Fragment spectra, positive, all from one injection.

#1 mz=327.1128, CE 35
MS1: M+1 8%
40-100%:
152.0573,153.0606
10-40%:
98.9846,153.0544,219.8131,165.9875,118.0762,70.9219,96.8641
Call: Tentative composition C12H16N5O6+. The selected precursor is its M+1 isotope peak. Retention time: 5.2 min.

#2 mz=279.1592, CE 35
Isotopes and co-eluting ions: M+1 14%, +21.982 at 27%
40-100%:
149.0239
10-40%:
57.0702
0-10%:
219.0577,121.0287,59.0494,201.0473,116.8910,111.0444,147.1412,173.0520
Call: Likely Dibutyl phthalate, CCCCOC(=O)c1ccccc1C(=O)OCCCC or a close isomer (C16H22O4, [M+H]+). Likely class: Benzene and substituted derivatives. Retention time: 5.2 min.
Ranked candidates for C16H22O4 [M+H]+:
- Dibutyl phthalate, CCCCOC(=O)c1ccccc1C(=O)OCCCC, p=0.82
- Diisobutyl phthalate, CC(C)COC(=O)c1ccccc1C(=O)OCC(C)C, p=0.06
- something else, p=0.12

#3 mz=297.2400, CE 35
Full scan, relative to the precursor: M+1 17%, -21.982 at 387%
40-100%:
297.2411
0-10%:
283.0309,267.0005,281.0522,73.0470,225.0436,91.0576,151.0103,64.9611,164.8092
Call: The ion is C16H34NaO3+. This ion alone may not settle the call. Retention time: 5.2 min.

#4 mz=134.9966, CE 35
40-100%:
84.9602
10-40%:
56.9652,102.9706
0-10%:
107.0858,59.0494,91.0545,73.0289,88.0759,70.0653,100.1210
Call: Reads as inorganic or metal-containing ion. The spectrum may be mixed. Retention time: 5.2 min.

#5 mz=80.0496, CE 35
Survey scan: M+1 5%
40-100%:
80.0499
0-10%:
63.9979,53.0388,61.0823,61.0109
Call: Tentative composition C5H6N+. Retention time: 5.2 min.

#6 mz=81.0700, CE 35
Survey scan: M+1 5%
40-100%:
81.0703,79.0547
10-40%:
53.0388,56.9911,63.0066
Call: Tentative composition C6H9+. Possibly formed in the source. Retention time: 5.2 min.

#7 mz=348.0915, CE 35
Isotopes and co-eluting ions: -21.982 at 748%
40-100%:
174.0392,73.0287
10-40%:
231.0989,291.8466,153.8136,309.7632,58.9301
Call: Tentative composition C12H15N5NaO6+. This ion alone may not settle the call. Retention time: 5.2 min.

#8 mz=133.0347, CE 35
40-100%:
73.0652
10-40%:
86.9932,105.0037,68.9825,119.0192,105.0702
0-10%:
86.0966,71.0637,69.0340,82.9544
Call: Probably not a sample metabolite as such: magnesium adduct ion, MgC3H9O4+. The spectrum may be mixed. Retention time: 5.2 min.

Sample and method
Organism or sample type: Vibrio cholerae
Mass spectrometer: Thermo Fusion Orbitrap
Run details: strain: N16961 background; material: bacterial cells; method: rp pos
Data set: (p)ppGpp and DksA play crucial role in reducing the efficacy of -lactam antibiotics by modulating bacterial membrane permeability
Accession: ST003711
